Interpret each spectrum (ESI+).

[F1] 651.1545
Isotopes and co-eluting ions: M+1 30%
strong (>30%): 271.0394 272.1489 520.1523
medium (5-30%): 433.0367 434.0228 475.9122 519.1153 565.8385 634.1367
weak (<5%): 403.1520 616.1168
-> Ion formula C29H31O17+; adduct and structure open. A better scan would help confirm this. Much of the strong signal is not assigned to this ion. Elutes at 3954 s. Collision energy 35.

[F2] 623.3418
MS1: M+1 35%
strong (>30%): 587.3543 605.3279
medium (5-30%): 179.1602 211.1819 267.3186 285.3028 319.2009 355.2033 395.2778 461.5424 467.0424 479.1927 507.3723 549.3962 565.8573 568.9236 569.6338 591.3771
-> Best ion formula, uncertain: C33H51O11+. Much of the strong signal is not assigned to this ion. Elutes at 3955 s. Collision energy 35.

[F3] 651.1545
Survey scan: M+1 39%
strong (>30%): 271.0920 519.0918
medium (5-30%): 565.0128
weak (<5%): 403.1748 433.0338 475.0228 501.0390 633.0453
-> Ion formula C29H31O17+; adduct and structure open. A better scan would help confirm this. Much of the strong signal is not assigned to this ion. Elutes at 3956 s. Collision energy 35.

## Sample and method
Listed for the study as a whole: Petroselinum crispum, blank sample
Instrument: LTQ-FT (Thermo Fisher Scientific)
Sample: cultivar: Paramount; treatment: greenhouse grown, 34S labeled; organism: Petroselinum crispum
Dataset: LC-MS analysis of parsley
